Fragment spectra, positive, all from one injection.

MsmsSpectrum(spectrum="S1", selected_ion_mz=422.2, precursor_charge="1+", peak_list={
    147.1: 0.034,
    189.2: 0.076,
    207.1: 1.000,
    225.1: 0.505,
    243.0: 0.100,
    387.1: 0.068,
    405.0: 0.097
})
Tentative composition C18H32NO10+. The call may need more than this one scan. (p = 0.69). Elutes at 3.4 min. Energy setting: 35.

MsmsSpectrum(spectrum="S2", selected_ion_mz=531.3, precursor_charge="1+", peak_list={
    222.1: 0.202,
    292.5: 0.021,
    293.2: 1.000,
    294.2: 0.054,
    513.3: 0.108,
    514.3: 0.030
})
Tentative composition C28H43N4O6+. The call may need more than this one scan. (p = 0.78). Elutes at 3.4 min. Energy setting: 35.
Structure candidates for C28H42N4O6 [M+H]+, most likely first: Kukoamine A, O=C(CCc1ccc(O)c(O)c1)NCCCNCCCCNCCCNC(=O)CCc1ccc(O)c(O)c1 52%; Kukoamine B, NCCCN(CCCCNCCCNC(=O)CCc1ccc(O)c(O)c1)C(=O)CCc1ccc(O)c(O)c1 15%; not listed 33%

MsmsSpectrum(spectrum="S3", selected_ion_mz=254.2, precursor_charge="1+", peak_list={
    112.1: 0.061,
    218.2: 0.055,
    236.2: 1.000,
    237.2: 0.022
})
Tentative composition C13H24N3O2+. The call may need more than this one scan. (p = 0.65). Elutes at 3.5 min. Energy setting: 35.

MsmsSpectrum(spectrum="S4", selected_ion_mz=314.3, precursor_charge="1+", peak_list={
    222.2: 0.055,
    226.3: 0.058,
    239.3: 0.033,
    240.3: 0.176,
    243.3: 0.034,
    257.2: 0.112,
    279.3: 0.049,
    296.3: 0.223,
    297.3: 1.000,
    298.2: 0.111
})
Tentative composition C17H36N3O2+. The call may need more than this one scan. Elutes at 3.6 min. Energy setting: 35.

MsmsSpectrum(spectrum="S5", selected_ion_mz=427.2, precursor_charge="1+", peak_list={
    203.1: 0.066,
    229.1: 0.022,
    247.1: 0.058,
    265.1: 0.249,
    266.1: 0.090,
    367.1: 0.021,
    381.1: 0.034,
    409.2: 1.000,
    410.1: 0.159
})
Tentative composition C18H28NaO10+. The call may need more than this one scan. Elutes at 3.7 min. Energy setting: 35.

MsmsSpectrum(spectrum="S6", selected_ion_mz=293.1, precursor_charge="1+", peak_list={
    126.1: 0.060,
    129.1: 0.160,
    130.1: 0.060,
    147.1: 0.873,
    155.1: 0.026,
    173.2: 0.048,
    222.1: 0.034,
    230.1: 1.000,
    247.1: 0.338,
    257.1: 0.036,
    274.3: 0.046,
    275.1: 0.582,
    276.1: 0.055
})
Tentative composition C15H21N2O4+. The call may need more than this one scan. Elutes at 3.8 min. Energy setting: 35.

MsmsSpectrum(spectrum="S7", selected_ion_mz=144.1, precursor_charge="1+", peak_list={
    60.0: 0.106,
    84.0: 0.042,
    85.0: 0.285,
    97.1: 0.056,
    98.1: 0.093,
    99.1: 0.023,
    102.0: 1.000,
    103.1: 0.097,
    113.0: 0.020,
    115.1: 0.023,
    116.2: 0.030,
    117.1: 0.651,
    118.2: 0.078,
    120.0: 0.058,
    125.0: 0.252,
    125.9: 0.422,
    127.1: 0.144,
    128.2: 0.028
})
Tentative composition C10H10N+. The call may need more than this one scan. Elutes at 3.9 min. Energy setting: 35.

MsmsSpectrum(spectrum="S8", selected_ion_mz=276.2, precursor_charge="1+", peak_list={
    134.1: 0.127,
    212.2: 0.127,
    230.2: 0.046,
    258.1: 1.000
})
Tentative composition C13H26NO5+. The call may need more than this one scan. Elutes at 4.0 min. Energy setting: 35.

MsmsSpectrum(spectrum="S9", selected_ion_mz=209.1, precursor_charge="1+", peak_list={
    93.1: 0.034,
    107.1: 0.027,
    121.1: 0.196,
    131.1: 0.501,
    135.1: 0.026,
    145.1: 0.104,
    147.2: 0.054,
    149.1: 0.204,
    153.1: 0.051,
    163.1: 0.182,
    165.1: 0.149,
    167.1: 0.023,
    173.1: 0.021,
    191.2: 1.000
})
Tentative composition C12H17O3+. The call may need more than this one scan. Elutes at 4.1 min. Energy setting: 35.

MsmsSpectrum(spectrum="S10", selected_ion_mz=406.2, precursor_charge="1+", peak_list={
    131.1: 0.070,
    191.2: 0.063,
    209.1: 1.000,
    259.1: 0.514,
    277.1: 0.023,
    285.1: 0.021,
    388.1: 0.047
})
Tentative composition C18H32NO9+. The call may need more than this one scan. (p = 0.72). Elutes at 4.1 min. Energy setting: 35.

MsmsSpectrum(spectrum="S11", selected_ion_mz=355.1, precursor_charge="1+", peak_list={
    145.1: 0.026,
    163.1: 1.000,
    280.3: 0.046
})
Tentative composition C16H19O9+. The call may need more than this one scan. Elutes at 4.1 min. Energy setting: 35.

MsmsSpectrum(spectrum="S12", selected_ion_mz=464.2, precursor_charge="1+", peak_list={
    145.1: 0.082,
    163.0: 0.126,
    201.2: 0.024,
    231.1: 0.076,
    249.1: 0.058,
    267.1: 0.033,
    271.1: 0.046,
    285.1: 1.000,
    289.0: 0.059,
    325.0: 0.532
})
Tentative composition C20H34NO11+. The call may need more than this one scan. (p = 0.81). Elutes at 4.3 min. Energy setting: 35.

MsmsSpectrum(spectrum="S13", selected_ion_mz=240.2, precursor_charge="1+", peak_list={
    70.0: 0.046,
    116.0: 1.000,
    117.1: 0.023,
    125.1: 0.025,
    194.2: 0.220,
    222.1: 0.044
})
Tentative composition C13H22NO3+. The call may need more than this one scan. (p = 0.77). Elutes at 4.6 min. Energy setting: 35.

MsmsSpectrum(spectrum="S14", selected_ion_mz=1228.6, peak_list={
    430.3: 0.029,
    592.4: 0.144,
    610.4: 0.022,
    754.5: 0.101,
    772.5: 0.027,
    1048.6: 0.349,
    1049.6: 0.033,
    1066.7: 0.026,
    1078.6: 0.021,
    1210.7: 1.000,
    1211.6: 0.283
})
Tentative composition C56H94NO28+. The call may need more than this one scan. Elutes at 4.6 min. Energy setting: 35.

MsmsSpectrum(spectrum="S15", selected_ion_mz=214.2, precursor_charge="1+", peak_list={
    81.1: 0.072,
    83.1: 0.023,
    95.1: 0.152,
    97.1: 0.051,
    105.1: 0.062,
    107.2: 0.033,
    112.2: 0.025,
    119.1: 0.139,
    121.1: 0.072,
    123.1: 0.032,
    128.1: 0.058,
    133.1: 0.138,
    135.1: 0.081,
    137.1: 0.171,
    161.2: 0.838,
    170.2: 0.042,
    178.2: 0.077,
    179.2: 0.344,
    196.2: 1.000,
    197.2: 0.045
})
Tentative composition C12H24NO2+. The call may need more than this one scan. Elutes at 5.1 min. Energy setting: 35.

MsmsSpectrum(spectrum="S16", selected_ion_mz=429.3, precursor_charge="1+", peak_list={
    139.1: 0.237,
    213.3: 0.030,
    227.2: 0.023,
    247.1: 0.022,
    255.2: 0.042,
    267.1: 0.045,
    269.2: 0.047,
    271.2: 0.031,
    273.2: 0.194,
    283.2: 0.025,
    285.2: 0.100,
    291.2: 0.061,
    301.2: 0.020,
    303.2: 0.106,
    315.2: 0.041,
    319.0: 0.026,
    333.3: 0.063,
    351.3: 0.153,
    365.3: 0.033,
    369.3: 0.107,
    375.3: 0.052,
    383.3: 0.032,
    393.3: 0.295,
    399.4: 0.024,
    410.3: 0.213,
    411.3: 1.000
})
Tentative composition C27H41O4+. The call may need more than this one scan. Elutes at 5.9 min. Energy setting: 35.

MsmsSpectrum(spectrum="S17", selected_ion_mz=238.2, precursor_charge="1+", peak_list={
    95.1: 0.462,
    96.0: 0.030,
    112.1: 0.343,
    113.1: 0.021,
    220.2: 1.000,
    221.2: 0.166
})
Tentative composition C13H24N3O+. The call may need more than this one scan. Elutes at 6.0 min. Energy setting: 35.

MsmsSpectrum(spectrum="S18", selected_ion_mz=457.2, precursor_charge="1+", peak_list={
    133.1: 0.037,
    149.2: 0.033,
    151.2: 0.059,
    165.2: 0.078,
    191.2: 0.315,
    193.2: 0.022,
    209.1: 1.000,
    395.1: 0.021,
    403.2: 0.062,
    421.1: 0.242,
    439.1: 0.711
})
Tentative composition C22H33O10+. The call may need more than this one scan. Elutes at 6.0 min. Energy setting: 35.

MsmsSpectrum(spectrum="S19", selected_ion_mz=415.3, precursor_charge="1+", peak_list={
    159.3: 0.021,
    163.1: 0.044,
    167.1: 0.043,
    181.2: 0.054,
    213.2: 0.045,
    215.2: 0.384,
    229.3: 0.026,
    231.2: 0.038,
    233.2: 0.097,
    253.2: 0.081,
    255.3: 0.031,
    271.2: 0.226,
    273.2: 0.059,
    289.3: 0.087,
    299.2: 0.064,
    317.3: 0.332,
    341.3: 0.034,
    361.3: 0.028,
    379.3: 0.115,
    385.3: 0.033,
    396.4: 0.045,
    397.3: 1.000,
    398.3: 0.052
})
Tentative composition C27H43O3+. The call may need more than this one scan. Elutes at 6.0 min. Energy setting: 35.
